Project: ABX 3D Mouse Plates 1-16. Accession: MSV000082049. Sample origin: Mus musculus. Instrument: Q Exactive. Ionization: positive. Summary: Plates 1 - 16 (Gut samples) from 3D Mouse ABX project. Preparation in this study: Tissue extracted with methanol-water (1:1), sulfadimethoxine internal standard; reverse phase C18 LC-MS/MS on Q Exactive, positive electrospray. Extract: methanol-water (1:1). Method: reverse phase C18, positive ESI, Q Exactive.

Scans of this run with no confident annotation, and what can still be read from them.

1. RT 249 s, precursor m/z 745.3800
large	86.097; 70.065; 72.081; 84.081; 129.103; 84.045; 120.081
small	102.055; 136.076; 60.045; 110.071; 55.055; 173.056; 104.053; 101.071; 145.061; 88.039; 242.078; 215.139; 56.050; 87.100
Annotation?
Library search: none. Formula: undetermined. By mass alone: 129.103 C6H13N2O+, 86.097 C5H12N+, 84.081 C5H10N+, 72.081 C4H10N+, 70.065 C4H8N+. Often a marker: 86.097 (leucine or isoleucine immonium), 84.081 (lysine or pipecolate immonium), 70.065 (proline immonium); isomers are possible.

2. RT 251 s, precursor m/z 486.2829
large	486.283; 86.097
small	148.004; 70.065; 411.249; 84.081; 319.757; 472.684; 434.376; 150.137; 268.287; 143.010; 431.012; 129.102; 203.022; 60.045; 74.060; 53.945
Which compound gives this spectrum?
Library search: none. Formula: undetermined. By mass alone: 129.102 C6H13N2O+, 86.097 C5H12N+, 84.081 C5H10N+, 70.065 C4H8N+, 60.045 C2H6NO+. Often a marker: 86.097 (leucine or isoleucine immonium), 84.081 (lysine or pipecolate immonium), 70.065 (proline immonium); isomers are possible.

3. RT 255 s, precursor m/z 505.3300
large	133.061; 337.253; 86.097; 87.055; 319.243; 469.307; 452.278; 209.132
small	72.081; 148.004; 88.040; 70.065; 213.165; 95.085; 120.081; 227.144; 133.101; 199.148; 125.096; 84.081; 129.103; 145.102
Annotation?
[M+H-H2O]+ of C28H46N2O7; a weak lead is Asn-CA, CC(CCC(=O)NC(CC(N)=O)C(=O)O)C1CCC2C3C(O)CC4CC(O)CCC4(C)C3CC(O)C12C or something close to it. Class: Steroids and steroid derivatives.
Possible structures (probability): 19% Asn-CA, CC(CCC(=O)NC(CC(N)=O)C(=O)O)C1CCC2C3C(O)CC4CC(O)CCC4(C)C3CC(O)C12C as [M+H-H2O]+; 3% CC(CCC(=O)NC(CC(N)=O)C(=O)O)C1CCC2C3C=CC4CC(O)CCC4(C)C3CC(O)C12C as [M+H]+ (in silico); 78% something else

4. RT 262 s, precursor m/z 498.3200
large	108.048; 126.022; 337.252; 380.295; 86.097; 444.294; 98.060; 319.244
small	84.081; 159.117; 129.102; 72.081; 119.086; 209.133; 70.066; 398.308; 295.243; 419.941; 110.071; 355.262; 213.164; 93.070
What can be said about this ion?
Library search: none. Formula: undetermined. By mass alone: 159.117 C12H15+, 129.102 C6H13N2O+, 98.060 C5H8NO+, 86.097 C5H12N+, 84.081 C5H10N+. Often a marker: 86.097 (leucine or isoleucine immonium); isomers are possible.

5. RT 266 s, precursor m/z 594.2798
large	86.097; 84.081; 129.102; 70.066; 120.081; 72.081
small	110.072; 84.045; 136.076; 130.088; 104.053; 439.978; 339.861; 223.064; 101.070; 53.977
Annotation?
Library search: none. Formula: undetermined. By mass alone: 129.102 C6H13N2O+, 120.081 C8H10N+, 86.097 C5H12N+, 84.081 C5H10N+, 70.066 C4H8N+. Often a marker: 120.081 (phenylalanine immonium), 86.097 (leucine or isoleucine immonium), 84.081 (lysine or pipecolate immonium); isomers are possible.

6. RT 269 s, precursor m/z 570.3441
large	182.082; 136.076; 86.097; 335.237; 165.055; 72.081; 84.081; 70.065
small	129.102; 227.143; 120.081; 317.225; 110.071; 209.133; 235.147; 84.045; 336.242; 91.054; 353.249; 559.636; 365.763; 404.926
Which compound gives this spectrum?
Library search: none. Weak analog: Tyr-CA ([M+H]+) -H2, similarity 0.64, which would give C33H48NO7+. Formula: undetermined. By mass alone: 136.076 C8H10NO+, 86.097 C5H12N+, 84.081 C5H10N+, 72.081 C4H10N+, 70.065 C4H8N+. Often a marker: 136.076 (tyrosine immonium), 86.097 (leucine or isoleucine immonium), 84.081 (lysine or pipecolate immonium); isomers are possible.

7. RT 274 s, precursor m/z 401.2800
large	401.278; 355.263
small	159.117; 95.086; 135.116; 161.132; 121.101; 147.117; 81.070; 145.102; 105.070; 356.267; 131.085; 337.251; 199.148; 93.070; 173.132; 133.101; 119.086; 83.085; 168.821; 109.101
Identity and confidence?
The ion is C24H37N2O3+. A better scan would help confirm this.
Possible structures for C24H33NO3 [M+NH4]+ (probability): 30% Denaverine, CCC(CC)COC(C(=O)OCCN(C)C)(c1ccccc1)c1ccccc1; 70% something else

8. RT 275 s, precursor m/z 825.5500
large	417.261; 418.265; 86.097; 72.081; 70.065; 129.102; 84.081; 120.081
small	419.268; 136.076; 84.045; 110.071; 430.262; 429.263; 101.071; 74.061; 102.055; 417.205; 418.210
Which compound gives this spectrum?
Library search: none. Formula: undetermined. By mass alone: 129.102 C6H13N2O+, 86.097 C5H12N+, 84.081 C5H10N+, 72.081 C4H10N+, 70.065 C4H8N+. Often a marker: 86.097 (leucine or isoleucine immonium), 84.081 (lysine or pipecolate immonium), 70.065 (proline immonium); isomers are possible.

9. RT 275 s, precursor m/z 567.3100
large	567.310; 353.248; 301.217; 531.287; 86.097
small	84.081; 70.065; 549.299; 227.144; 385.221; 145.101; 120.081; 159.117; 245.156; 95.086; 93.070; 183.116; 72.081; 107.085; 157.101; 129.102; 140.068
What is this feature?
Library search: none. Formula: undetermined. Precursor loses H2O to 549.299. By mass alone: 145.101 C11H13+, 120.081 C8H10N+, 86.097 C5H12N+, 84.081 C5H10N+, 70.065 C4H8N+. Often a marker: 120.081 (phenylalanine immonium), 86.097 (leucine or isoleucine immonium), 84.081 (lysine or pipecolate immonium); isomers are possible.

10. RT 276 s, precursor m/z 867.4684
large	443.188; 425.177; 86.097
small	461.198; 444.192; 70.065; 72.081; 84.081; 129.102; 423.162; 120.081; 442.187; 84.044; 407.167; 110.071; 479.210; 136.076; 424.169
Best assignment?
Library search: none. Formula: undetermined. By mass alone: 129.102 C6H13N2O+, 86.097 C5H12N+, 84.081 C5H10N+, 72.081 C4H10N+, 70.065 C4H8N+. Often a marker: 86.097 (leucine or isoleucine immonium); isomers are possible.

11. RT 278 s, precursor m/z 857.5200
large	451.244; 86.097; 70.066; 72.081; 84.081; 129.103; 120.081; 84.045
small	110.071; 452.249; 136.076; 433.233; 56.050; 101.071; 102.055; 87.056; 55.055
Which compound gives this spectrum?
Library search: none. Formula: undetermined. By mass alone: 129.103 C6H13N2O+, 86.097 C5H12N+, 84.081 C5H10N+, 72.081 C4H10N+, 70.066 C4H8N+. Often a marker: 86.097 (leucine or isoleucine immonium), 84.081 (lysine or pipecolate immonium), 70.066 (proline immonium); isomers are possible.

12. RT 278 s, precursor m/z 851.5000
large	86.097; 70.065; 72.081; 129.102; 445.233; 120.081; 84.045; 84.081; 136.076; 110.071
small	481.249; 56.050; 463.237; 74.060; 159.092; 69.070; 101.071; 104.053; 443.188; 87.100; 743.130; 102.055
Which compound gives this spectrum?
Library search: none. Formula: undetermined. By mass alone: 129.102 C6H13N2O+, 120.081 C8H10N+, 86.097 C5H12N+, 72.081 C4H10N+, 70.065 C4H8N+. Often a marker: 120.081 (phenylalanine immonium), 86.097 (leucine or isoleucine immonium), 70.065 (proline immonium); isomers are possible.

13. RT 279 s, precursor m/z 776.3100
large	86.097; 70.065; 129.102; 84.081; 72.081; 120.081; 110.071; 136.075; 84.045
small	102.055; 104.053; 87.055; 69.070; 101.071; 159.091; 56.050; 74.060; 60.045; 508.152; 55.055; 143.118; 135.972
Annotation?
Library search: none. Formula: undetermined. By mass alone: 129.102 C6H13N2O+, 86.097 C5H12N+, 84.081 C5H10N+, 72.081 C4H10N+, 70.065 C4H8N+. Often a marker: 86.097 (leucine or isoleucine immonium), 84.081 (lysine or pipecolate immonium), 70.065 (proline immonium); isomers are possible.

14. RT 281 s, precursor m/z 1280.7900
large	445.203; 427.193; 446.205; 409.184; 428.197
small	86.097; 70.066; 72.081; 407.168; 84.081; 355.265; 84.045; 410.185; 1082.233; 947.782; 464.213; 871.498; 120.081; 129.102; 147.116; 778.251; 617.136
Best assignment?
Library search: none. Formula: undetermined. By mass alone: 86.097 C5H12N+, 84.081 C5H10N+, 72.081 C4H10N+, 70.066 C4H8N+.

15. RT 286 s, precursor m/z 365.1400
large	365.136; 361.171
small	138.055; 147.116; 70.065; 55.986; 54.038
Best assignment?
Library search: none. Formula: undetermined. By mass alone: 147.116 C11H15+, 138.055 C7H8NO2+, 70.065 C4H8N+. Often a marker: 70.065 (proline immonium); isomers are possible.

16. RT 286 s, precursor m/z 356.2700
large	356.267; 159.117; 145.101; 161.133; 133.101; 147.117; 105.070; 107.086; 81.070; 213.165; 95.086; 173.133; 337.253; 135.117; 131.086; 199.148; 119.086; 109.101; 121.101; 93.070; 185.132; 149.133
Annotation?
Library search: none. Formula candidates: C22H34N3O+ (100% of fragment height). By mass alone: 161.133 C12H17+, 159.117 C12H15+, 147.117 C11H15+, 145.101 C11H13+, 133.101 C10H13+.

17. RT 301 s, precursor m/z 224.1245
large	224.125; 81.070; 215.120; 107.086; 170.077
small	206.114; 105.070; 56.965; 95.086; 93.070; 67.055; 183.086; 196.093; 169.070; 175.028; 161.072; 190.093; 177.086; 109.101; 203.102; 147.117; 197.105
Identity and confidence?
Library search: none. Formula: undetermined. Precursor loses H2O to 206.114, C2H4 to 196.093. By mass alone: 147.117 C11H15+, 109.101 C8H13+, 95.086 C7H11+, 81.070 C6H9+, 67.055 C5H7+.

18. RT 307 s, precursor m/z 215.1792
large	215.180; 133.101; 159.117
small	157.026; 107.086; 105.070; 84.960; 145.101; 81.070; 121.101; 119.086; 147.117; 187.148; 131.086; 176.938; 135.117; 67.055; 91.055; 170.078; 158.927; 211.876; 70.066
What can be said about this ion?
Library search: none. Formula: undetermined. Precursor loses C2H4 to 187.148, C4H8 to 159.117, C5H8 to 147.117. By mass alone: 159.117 C12H15+, 145.101 C11H13+, 133.101 C10H13+, 107.086 C8H11+, 105.070 C8H9+.

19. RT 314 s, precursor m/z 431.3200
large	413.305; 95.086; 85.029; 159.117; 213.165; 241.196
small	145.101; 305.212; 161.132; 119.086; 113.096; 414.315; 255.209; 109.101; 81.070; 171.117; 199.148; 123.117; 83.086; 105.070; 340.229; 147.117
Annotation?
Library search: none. Formula: undetermined. By mass alone: 161.132 C12H17+, 159.117 C12H15+, 145.101 C11H13+, 95.086 C7H11+, 85.029 C4H5O2+.

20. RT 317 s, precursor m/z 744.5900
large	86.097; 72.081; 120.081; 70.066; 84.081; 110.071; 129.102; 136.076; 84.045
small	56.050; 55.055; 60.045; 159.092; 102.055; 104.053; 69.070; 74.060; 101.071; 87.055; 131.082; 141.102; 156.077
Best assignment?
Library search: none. Formula candidates: C41H82N3O6S+ (100% of fragment height). By mass alone: 120.081 C8H10N+, 86.097 C5H12N+, 84.081 C5H10N+, 72.081 C4H10N+, 70.066 C4H8N+. Often a marker: 120.081 (phenylalanine immonium), 86.097 (leucine or isoleucine immonium), 84.081 (lysine or pipecolate immonium); isomers are possible.

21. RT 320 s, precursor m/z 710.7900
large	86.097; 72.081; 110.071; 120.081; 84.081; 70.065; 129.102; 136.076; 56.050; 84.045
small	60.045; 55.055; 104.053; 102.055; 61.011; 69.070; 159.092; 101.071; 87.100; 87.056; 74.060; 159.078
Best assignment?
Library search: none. Formula: undetermined. By mass alone: 120.081 C8H10N+, 110.071 C5H8N3+, 86.097 C5H12N+, 84.081 C5H10N+, 72.081 C4H10N+. Often a marker: 120.081 (phenylalanine immonium), 110.071 (histidine immonium), 86.097 (leucine or isoleucine immonium); isomers are possible.

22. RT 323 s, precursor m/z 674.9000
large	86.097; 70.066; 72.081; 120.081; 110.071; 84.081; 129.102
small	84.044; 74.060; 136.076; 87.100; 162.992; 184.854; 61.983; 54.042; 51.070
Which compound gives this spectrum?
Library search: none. Formula: undetermined. By mass alone: 120.081 C8H10N+, 110.071 C5H8N3+, 86.097 C5H12N+, 72.081 C4H10N+, 70.066 C4H8N+. Often a marker: 120.081 (phenylalanine immonium), 110.071 (histidine immonium), 86.097 (leucine or isoleucine immonium); isomers are possible.
